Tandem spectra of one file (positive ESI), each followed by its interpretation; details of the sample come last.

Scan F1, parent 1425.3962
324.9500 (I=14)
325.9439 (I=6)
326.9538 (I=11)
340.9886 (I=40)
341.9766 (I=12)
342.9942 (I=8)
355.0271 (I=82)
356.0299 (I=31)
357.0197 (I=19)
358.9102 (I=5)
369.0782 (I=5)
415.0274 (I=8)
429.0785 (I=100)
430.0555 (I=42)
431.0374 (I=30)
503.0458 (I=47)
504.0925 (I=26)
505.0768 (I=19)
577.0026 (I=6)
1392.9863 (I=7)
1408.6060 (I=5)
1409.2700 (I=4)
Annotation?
Reads as siloxane background ion. This scan alone may not settle the call. Retention 26.5 min.

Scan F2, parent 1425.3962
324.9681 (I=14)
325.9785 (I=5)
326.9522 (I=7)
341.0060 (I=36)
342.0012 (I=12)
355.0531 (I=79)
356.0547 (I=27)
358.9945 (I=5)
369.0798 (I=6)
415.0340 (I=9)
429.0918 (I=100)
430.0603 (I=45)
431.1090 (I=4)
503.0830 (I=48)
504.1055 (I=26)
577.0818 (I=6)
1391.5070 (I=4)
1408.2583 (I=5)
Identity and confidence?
Reads as siloxane background ion. This scan alone may not settle the call. Retention 26.6 min.

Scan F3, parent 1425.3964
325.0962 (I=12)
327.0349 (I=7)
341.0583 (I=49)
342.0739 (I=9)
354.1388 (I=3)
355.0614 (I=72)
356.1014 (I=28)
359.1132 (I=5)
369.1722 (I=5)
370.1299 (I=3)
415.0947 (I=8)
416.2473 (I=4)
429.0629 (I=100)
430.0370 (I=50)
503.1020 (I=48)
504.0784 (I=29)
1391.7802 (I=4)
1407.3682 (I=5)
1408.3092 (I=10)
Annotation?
Reads as siloxane background ion. This scan alone may not settle the call. Retention 26.7 min.

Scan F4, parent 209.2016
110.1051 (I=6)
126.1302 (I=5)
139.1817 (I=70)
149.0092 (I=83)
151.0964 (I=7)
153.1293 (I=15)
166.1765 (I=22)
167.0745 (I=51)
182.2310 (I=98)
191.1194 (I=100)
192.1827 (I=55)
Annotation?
The ion is C13H25N2+. This scan alone may not settle the call. Retention 27.1 min.

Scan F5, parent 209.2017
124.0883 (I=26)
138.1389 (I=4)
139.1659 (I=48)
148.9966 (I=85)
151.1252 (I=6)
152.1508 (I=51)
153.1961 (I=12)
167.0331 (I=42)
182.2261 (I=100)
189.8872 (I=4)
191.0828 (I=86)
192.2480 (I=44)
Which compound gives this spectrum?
The ion is C13H25N2+. This scan alone may not settle the call. Retention 27.4 min.

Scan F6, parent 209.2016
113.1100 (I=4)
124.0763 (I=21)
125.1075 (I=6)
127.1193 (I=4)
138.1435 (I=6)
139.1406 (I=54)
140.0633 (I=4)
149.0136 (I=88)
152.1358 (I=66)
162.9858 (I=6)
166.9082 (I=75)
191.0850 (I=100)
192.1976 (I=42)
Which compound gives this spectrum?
The ion is C13H25N2+. This scan alone may not settle the call. Retention 27.6 min.

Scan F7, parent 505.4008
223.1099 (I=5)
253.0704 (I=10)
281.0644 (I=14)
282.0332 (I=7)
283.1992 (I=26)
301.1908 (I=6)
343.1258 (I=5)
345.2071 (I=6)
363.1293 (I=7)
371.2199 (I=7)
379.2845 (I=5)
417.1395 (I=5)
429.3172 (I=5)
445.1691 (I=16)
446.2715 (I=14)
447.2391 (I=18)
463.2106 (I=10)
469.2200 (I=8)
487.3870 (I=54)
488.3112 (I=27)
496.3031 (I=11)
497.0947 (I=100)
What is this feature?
Best ion formula, uncertain: C30H53N2O4+. This scan alone may not settle the call. Retention 27.7 min.

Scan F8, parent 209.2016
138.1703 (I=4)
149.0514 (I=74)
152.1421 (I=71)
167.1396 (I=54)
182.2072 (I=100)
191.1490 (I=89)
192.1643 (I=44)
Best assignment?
The ion is C13H25N2+. This scan alone may not settle the call. Retention 27.7 min.

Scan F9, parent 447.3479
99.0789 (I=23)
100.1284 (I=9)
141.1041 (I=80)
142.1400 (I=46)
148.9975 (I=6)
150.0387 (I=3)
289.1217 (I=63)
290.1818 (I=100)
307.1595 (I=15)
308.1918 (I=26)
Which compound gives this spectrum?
Best ion formula, uncertain: C28H47O4+. This scan alone may not settle the call. Some main peaks are unassigned, so the spectrum may be mixed. Retention 27.9 min.

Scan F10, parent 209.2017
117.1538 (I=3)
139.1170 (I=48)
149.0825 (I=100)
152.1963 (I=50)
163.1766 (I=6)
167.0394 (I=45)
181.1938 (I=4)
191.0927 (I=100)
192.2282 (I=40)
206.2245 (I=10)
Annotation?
The ion is C13H25N2+. This scan alone may not settle the call. Retention 27.9 min.

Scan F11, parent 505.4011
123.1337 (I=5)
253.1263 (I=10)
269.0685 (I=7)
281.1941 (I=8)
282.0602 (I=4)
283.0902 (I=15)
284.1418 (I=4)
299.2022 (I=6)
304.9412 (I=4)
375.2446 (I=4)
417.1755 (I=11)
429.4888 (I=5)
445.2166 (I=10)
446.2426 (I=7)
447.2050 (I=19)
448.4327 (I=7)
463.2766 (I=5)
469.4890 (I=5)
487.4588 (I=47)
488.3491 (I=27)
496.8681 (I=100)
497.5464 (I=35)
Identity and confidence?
Best ion formula, uncertain: C30H53N2O4+. This scan alone may not settle the call. Some main peaks are unassigned, so the spectrum may be mixed. Retention 27.9 min.

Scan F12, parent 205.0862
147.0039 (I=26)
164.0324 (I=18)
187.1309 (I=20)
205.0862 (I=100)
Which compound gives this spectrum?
Best ion formula, uncertain: C12H13O3+. This scan alone may not settle the call. Retention 28.0 min.

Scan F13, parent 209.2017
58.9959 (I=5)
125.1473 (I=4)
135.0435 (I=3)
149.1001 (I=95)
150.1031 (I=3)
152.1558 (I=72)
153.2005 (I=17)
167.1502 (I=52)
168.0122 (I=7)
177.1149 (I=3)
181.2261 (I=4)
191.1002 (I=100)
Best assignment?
The ion is C13H25N2+. This scan alone may not settle the call. Retention 28.1 min.

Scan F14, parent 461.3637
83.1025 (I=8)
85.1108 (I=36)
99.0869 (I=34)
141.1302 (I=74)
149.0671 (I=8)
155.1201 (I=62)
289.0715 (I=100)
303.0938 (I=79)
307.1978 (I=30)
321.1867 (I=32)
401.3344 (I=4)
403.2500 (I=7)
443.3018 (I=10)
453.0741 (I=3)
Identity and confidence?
Best ion formula, uncertain: C29H49O4+. Another ion of the same compound would help confirm this. Some main peaks are unassigned, so the spectrum may be mixed. Retention 28.2 min.

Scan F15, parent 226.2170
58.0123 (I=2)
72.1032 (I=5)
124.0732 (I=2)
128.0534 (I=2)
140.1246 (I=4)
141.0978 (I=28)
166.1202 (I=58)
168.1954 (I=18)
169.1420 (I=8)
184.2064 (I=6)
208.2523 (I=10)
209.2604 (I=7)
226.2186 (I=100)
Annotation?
Best ion formula, uncertain: C14H28NO+. This scan alone may not settle the call. Retention 28.2 min.

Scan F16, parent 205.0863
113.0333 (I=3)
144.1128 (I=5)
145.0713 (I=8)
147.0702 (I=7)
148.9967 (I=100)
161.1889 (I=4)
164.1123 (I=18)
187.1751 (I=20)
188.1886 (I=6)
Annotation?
Best ion formula, uncertain: C12H13O3+. This scan alone may not settle the call. Some main peaks are unassigned, so the spectrum may be mixed. Retention 28.2 min.

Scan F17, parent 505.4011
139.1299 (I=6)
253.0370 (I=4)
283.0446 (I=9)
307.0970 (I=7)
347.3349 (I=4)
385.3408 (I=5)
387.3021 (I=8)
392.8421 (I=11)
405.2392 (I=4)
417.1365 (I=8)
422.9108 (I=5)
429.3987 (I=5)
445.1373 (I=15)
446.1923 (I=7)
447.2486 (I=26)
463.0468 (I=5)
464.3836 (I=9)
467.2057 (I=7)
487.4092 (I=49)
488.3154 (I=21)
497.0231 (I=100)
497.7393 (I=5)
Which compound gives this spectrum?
Best ion formula, uncertain: C30H53N2O4+. This scan alone may not settle the call. Some main peaks are unassigned, so the spectrum may be mixed. Retention 28.3 min.

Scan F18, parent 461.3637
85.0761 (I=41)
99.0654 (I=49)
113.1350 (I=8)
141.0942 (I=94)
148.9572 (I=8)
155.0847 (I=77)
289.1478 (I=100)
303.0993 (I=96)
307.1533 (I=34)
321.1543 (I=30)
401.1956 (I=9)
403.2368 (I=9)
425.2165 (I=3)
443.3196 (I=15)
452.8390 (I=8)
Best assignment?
Best ion formula, uncertain: C29H49O4+. This scan alone may not settle the call. Some main peaks are unassigned, so the spectrum may be mixed. Retention 28.3 min.

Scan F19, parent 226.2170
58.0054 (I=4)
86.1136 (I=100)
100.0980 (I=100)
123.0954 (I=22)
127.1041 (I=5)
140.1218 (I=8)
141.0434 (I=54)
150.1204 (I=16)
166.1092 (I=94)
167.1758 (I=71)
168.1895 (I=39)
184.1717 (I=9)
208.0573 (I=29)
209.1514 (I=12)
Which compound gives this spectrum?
Best ion formula, uncertain: C14H28NO+. This scan alone may not settle the call. Some main peaks are unassigned, so the spectrum may be mixed. Retention 28.4 min.

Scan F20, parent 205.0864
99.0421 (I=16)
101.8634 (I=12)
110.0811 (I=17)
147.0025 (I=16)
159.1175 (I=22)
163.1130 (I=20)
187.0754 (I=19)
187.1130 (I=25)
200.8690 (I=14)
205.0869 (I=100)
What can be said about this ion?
The ion is C12H13O3+. This scan alone may not settle the call. Retention 28.4 min.

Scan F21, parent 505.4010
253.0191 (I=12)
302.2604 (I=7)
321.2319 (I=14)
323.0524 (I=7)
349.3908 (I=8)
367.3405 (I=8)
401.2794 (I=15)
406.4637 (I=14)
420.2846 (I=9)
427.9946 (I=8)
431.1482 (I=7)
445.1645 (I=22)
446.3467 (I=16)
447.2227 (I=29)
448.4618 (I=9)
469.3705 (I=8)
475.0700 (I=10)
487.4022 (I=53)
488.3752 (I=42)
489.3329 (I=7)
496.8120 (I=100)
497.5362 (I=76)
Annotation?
Best ion formula, uncertain: C30H53N2O4+. This scan alone may not settle the call. Some main peaks are unassigned, so the spectrum may be mixed. Retention 28.4 min.

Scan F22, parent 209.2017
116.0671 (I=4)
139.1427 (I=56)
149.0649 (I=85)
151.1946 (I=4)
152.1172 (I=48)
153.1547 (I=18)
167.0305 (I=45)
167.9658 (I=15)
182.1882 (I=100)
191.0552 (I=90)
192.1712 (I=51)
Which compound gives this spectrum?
The ion is C13H25N2+. This scan alone may not settle the call. Retention 28.4 min.

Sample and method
Instrument: LTQ Velos ETD
Run type: blank
Method: lipidomics LC-MS/MS positive mode
Dataset: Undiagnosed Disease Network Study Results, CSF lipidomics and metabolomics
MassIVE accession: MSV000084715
